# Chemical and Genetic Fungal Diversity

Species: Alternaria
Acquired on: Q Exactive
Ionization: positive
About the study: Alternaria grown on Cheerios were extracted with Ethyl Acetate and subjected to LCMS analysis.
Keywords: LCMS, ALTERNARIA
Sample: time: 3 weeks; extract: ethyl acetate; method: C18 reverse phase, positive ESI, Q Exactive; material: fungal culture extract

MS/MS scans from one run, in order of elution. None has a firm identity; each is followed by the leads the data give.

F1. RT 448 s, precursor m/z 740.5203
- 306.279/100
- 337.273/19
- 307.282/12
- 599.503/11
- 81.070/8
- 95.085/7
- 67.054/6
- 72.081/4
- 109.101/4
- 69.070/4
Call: Tentatively LNAPE 18:2/N-18:2, CCCCCC=CCC=CCCCCCCCC(=O)NCCOP(=O)(O)OCC(O)COC(=O)CCCCCCCC=CCC=CCCCCC or a related isomer (C41H74NO8P, [M+H]+). Likely class: Glycerophospholipids. Confidence 0.63.
Peak assignments: 599.503 = C39H67O4+; 337.273 = C21H37O3+; 306.279 = C20H36NO+; 95.085 = C7H11+; 81.070 = C6H9+; 67.054 = C5H7+
Structure candidates for C41H74NO8P [M+H]+, most likely first: LNAPE 18:2/N-18:2, CCCCCC=CCC=CCCCCCCCC(=O)NCCOP(=O)(O)OCC(O)COC(=O)CCCCCCCC=CCC=CCCCCC (0.63); not listed (0.37)

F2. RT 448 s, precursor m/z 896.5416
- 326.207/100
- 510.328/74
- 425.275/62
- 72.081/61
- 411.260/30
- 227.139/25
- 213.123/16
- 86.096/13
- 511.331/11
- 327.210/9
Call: By mass alone: 86.096 C5H12N+, 72.081 C4H10N+.

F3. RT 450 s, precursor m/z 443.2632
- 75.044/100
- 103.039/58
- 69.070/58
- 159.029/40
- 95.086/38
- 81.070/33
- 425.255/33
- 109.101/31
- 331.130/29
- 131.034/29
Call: Ion C23H39O8+, likely [M+H]+ of C23H38O8; structure open. Confidence 0.75.
Peak assignments: 425.255 = C23H37O7+ (H2O lost); 159.029 = C6H7O5+; 131.034 = C5H7O4+; 109.101 = C8H13+; 103.039 = C4H7O3+; 95.086 = C7H11+; 81.070 = C6H9+; 75.044 = C3H7O2+; 69.070 = C5H9+

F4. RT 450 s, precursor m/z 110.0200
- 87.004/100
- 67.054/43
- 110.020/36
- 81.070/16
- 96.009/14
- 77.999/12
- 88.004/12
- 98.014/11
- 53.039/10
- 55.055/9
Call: Likely magnesium adduct ion: MgC2H4N3O+. A better scan would help confirm this. Confidence 0.89.

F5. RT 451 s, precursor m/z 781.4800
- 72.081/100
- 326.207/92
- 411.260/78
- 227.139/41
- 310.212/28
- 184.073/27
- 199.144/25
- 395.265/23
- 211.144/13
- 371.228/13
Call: Best ion formula, uncertain: C37H65N8O10+. A better scan would help confirm this. Confidence 0.73.
Peak assignments: 326.207 = C16H28N3O4+; 310.212 = C16H28N3O3+; 227.139 = C11H19N2O3+; 211.144 = C11H19N2O2+; 199.144 = C10H19N2O2+; 184.073 = C9H12O4+•; 72.081 = C4H10N+

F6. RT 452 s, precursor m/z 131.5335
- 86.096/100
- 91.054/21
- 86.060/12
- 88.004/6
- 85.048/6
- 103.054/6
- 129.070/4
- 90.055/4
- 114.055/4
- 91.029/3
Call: Unknown.

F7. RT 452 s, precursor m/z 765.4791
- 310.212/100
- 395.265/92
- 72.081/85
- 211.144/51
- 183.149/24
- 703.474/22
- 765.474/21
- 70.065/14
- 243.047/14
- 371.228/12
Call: By mass alone: 72.081 C4H10N+, 70.065 C4H8N+.

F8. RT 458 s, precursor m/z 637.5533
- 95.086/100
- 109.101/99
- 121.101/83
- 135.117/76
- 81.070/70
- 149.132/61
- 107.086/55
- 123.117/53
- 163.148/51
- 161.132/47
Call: By mass alone: 163.148 C12H19+, 161.132 C12H17+, 149.132 C11H17+, 135.117 C10H15+, 123.117 C9H15+, 109.101 C8H13+, 107.086 C8H11+, 95.086 C7H11+, 81.070 C6H9+.

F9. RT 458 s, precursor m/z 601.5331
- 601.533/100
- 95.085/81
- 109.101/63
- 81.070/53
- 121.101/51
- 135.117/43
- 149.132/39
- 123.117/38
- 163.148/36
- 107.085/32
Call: Formula candidates: C43H69O+, score 0.82. If right, neutral C43H68O, [M+H]+. Under C43H69O+: peaks explained: 163.148 C12H19+, 149.132 C11H17+, 135.117 C10H15+, 123.117 C9H15+, 109.101 C8H13+, 107.085 C8H11+, 95.085 C7H11+, 81.070 C6H9+.

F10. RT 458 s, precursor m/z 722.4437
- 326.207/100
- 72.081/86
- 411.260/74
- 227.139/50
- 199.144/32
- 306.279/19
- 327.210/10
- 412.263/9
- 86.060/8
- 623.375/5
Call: Best ion formula, uncertain: C35H60N7O9+. Confidence 0.51.
Peak assignments: 623.375 = C30H51N6O8+ (C5H9NO lost); 326.207 = C16H28N3O4+; 306.279 = C20H36NO+; 227.139 = C11H19N2O3+; 199.144 = C10H19N2O2+; 86.060 = C4H8NO+; 72.081 = C4H10N+

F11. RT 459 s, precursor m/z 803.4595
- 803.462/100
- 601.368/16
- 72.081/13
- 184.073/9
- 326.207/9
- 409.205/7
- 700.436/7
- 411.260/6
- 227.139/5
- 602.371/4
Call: By mass alone: 72.081 C4H10N+.

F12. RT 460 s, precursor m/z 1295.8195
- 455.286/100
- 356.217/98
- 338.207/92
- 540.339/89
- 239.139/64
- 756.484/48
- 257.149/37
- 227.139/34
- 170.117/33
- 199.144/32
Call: By mass alone: 170.117 C9H16NO2+.

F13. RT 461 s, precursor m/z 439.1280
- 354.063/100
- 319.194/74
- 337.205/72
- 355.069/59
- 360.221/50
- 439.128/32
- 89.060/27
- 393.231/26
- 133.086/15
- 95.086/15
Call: Best ion formula, uncertain: C23H25ClNaO5+. A better scan would help confirm this. Confidence 0.82.
Peak assignments: 439.128 = precursor; 355.069 = C18H17ClNaO4+ (C5H8O lost); 354.063 = C18H16ClNaO4+•; 95.086 = C7H11+

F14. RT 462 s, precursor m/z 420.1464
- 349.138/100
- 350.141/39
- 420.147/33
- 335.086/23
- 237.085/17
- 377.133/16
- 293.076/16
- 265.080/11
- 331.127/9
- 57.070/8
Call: By mass alone: 57.070 C4H9+.

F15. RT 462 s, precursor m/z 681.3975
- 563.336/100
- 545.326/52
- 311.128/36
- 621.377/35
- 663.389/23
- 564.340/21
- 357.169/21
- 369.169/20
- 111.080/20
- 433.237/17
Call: Losses from the precursor: H2O to 663.389, C2H4O2 to 621.377. By mass alone: 111.080 C7H11O+. Formula candidates: C32H61N2O11S+, score 0.20.
